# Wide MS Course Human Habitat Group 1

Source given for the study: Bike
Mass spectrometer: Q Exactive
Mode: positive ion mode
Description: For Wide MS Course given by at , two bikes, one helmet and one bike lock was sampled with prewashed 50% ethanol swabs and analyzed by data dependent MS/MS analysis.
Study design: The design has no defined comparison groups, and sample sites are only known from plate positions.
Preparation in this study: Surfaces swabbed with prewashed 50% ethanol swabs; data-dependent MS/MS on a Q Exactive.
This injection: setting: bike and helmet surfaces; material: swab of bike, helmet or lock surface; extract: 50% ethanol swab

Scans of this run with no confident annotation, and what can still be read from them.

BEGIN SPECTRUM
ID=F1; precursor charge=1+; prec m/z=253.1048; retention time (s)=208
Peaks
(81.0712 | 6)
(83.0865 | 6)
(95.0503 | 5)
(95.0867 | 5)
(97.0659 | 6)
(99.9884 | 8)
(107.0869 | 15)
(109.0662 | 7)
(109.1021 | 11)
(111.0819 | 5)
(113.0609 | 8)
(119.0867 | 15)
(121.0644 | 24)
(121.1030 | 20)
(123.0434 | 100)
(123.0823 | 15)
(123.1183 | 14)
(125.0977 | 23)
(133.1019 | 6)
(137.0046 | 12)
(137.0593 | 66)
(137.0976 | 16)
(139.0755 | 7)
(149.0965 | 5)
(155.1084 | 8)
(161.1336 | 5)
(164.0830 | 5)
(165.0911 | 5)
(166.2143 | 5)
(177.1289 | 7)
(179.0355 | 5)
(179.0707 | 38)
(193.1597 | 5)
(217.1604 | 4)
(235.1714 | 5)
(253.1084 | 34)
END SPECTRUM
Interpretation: Best ion formula, uncertain: C11H18NaO5+. This ion alone may not settle the call.

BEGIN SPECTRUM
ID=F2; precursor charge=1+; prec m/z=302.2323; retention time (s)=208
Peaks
(81.0708 | 8) <C6H9+>
(95.0863 | 6) <C7H11+>
(99.0449 | 7) <C5H7O2+>
(101.0612 | 10)
(102.0930 | 23)
(113.0614 | 5)
(121.1025 | 21) <C9H13+>
(123.0807 | 100) <C8H11O+>
(123.1184 | 32)
(124.0847 | 9)
(139.1131 | 10) <C9H15O+>
(143.0962 | 9)
(145.0503 | 12) <C6H9O4+>
(163.1143 | 6)
(181.1249 | 35)
(194.9429 | 8)
(202.1095 | 19)
(212.9542 | 8)
(221.1551 | 8) <C14H21O2+ loss of C2H11NO2>
(239.1677 | 20)
(293.2001 | 6)
END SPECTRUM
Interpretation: Likely formula C16H28O4 ([M+NH4]+, ion C16H32NO4+). (p = 0.71)

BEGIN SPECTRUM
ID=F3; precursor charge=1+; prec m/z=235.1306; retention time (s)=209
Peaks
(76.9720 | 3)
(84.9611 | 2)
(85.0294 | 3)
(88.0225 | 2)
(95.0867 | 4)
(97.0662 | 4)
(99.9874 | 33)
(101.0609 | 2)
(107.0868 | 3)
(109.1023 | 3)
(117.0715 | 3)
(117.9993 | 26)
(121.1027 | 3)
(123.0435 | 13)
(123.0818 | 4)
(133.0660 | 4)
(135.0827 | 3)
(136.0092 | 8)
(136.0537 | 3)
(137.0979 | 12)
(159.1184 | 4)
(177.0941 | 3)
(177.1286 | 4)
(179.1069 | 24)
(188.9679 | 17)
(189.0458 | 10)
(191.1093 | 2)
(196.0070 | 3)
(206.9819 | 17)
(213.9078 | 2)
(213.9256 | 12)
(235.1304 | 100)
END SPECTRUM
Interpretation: Composition C12H20NaO3+; not identified further. This ion alone may not settle the call.

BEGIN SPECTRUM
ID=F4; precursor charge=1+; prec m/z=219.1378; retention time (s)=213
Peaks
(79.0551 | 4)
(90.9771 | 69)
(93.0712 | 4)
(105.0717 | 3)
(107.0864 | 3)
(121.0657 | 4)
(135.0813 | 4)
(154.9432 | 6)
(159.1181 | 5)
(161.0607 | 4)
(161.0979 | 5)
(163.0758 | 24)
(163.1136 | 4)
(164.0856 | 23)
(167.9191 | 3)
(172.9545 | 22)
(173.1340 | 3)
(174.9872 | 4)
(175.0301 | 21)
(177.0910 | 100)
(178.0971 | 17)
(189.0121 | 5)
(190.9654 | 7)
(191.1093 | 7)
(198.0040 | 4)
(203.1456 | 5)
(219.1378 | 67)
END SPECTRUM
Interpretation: Composition C14H19O2+; not identified further. This scan alone may not settle the call.

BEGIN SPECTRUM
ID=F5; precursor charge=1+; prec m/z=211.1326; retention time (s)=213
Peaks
(81.0714 | 13)
(83.0229 | 6)
(91.0554 | 6) <C7H7+>
(93.0712 | 12)
(95.0507 | 13)
(95.0861 | 24) <C7H11+>
(99.0457 | 17)
(99.0814 | 6) <C6H11O+>
(105.0339 | 69) <C7H5O+>
(105.0714 | 11)
(107.0860 | 27) <C8H11+>
(109.0663 | 14)
(109.1015 | 26) <C8H13+>
(111.0820 | 15)
(119.0857 | 21) <C9H11+ loss of C3H8O3>
(121.1029 | 20)
(123.0807 | 22) <C8H11O+ loss of C4H8O2>
(123.1182 | 16)
(133.1028 | 16)
(135.0820 | 6)
(135.1185 | 15)
(137.0976 | 15)
(147.1169 | 41) <C11H15+ loss of CH2O2 + H2O>
(149.0597 | 100) <C9H9O2+ loss of C3H10O>
(149.1345 | 20)
(150.0654 | 12)
(151.1117 | 86) <C10H15O+ loss of C2H4O2>
(152.1165 | 6)
(153.0927 | 14)
(165.1296 | 14)
(167.1453 | 15)
(175.1143 | 18)
(177.1295 | 12)
(193.1252 | 26)
(195.1411 | 26)
(211.1327 | 21) <C12H19O3+ precursor>
END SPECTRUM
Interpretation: Likely formula C12H18O3 ([M+H]+, ion C12H19O3+). (p = 0.89)

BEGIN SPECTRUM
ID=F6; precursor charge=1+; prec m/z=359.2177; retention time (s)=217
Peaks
(79.0559 | 5)
(81.0713 | 23)
(83.0866 | 9) <C6H11+>
(92.0355 | 18)
(95.0867 | 7) <C7H11+>
(97.0665 | 7)
(99.0451 | 6) <C5H7O2+>
(100.0405 | 6) <C4H6NO2+>
(101.0252 | 7)
(105.0353 | 6)
(123.0819 | 7)
(123.1169 | 100) <C9H15+>
(124.1218 | 18)
(149.0611 | 7) <C9H9O2+>
(163.0770 | 22)
(182.1198 | 8)
(192.0529 | 23) <C9H8N2O3+•>
(214.1434 | 36) <C11H20NO3+>
(215.1481 | 6)
(244.1566 | 7)
(314.1648 | 30)
(331.1013 | 5)
END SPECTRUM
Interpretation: Likely formula C17H27NO6 ([M+NH4]+, ion C17H31N2O6+). (p = 0.86)

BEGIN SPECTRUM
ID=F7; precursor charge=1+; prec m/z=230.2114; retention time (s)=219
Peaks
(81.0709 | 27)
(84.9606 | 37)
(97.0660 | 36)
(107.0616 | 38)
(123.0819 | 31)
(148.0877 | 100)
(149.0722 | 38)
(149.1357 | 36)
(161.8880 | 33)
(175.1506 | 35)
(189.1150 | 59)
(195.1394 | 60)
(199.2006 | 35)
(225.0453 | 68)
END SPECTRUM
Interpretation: Best ion formula, uncertain: C13H28NO2+.

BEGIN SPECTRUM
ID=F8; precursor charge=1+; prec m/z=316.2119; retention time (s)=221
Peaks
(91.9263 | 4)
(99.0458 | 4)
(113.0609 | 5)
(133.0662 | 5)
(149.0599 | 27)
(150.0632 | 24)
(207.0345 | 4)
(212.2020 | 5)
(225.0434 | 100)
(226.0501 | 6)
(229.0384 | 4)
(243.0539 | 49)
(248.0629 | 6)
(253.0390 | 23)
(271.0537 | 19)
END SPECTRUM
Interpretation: Best ion formula, uncertain: C16H30NO5+. This ion alone may not settle the call. Much of the strong signal is not assigned to this ion.

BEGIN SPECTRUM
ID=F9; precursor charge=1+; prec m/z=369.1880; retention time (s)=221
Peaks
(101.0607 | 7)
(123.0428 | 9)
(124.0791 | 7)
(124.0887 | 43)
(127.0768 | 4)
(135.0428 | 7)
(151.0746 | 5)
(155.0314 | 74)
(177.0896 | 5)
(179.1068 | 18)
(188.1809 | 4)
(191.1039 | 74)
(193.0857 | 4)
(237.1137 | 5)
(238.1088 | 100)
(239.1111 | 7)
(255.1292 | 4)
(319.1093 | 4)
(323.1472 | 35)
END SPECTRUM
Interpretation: Neutral losses: C2H6O to 323.1472. No confident formula. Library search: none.

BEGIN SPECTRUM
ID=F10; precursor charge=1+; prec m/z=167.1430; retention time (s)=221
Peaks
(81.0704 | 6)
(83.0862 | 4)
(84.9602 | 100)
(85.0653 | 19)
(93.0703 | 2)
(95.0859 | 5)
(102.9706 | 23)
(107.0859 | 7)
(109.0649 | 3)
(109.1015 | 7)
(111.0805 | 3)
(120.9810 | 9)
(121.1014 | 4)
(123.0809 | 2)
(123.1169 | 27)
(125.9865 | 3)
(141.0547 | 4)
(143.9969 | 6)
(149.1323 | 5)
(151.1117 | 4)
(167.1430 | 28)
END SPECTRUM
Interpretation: Composition C11H19O+; not identified further. Much of the strong signal is not assigned to this ion.

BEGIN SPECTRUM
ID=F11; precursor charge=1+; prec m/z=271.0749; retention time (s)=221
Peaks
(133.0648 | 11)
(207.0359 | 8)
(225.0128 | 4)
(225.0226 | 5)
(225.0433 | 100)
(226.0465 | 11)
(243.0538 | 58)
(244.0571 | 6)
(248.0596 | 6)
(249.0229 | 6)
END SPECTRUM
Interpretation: Reads as siloxane background ion. (p = 0.95)

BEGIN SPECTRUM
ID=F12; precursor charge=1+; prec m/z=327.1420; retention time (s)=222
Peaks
(86.1164 | 4)
(89.0611 | 9)
(95.0864 | 4)
(98.9854 | 21)
(109.1031 | 4)
(121.0625 | 100) <C6H10NaO+>
(121.1022 | 5) <C9H13+>
(123.0433 | 50)
(123.1180 | 8) <C9H15+>
(127.0907 | 4)
(133.0653 | 13) <C9H9O+>
(133.0872 | 8) <C6H13O3+>
(137.0591 | 66) <C8H9O2+>
(139.0745 | 5)
(143.0957 | 6)
(153.0909 | 4)
(163.0411 | 21)
(164.0829 | 33) <C10H12O2+•>
(172.9533 | 7)
(179.0180 | 17)
(197.0812 | 58) <C10H13O4+>
(202.1096 | 6)
(246.0247 | 18)
(264.0360 | 18)
(269.1084 | 4)
(282.0236 | 16)
(327.1467 | 27)
END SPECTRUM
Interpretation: Best ion formula, uncertain: C14H24NaO7+. This spectrum alone may not be enough to confirm it. (p = 0.67)

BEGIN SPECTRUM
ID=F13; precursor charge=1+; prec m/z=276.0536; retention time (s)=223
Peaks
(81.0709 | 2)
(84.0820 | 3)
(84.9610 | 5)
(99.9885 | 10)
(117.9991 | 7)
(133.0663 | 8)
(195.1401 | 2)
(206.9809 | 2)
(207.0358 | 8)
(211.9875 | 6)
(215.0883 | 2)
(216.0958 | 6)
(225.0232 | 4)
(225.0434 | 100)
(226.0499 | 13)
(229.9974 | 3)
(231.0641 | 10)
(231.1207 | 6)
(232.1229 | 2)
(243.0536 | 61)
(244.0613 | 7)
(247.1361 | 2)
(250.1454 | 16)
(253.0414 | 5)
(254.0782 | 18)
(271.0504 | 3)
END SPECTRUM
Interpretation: Reads as siloxane background ion. (p = 0.95)

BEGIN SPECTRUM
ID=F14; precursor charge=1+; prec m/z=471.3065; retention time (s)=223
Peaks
(81.0705 | 7) <C6H9+>
(83.0493 | 1)
(83.0860 | 2)
(84.0449 | 6) <C4H6NO+>
(84.0813 | 3) <C5H10N+>
(85.0653 | 5) <C5H9O+>
(86.0603 | 2)
(95.0861 | 1)
(102.0917 | 2)
(107.0859 | 1)
(112.0881 | 1)
(122.1092 | 2)
(123.1170 | 21) <C9H15+>
(124.1203 | 2)
(125.0961 | 3) <C8H13O+>
(128.1066 | 1)
(145.0495 | 7) <C6H9O4+>
(162.0760 | 12) <C6H12NO4+>
(170.1172 | 1)
(184.1696 | 5) <C11H22NO+>
(202.1073 | 36) <C9H16NO4+>
(203.1107 | 4)
(284.1846 | 4)
(302.1954 | 6)
(324.2166 | 21) <C18H30NO4+>
(325.2195 | 4)
(331.1861 | 14) <C15H27N2O6+>
(332.1896 | 2)
(371.2173 | 53) <C18H31N2O6+>
(372.2207 | 13)
(415.2428 | 1)
(424.3057 | 5)
(425.3063 | 2)
(471.3062 | 100) <C24H43N2O7+ precursor>
END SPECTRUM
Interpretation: Best ion formula, uncertain: C24H43N2O7+. (p = 0.78)

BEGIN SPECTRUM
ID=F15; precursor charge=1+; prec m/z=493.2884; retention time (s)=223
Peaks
(84.0814 | 7) <C5H10N+>
(87.0454 | 2)
(184.1696 | 100) <C11H22NO+>
(185.1730 | 14)
(493.2877 | 16) <C24H42N2NaO7+ precursor>
END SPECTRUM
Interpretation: Best ion formula, uncertain: C24H42N2NaO7+. This ion alone may not settle the call. (p = 0.76)
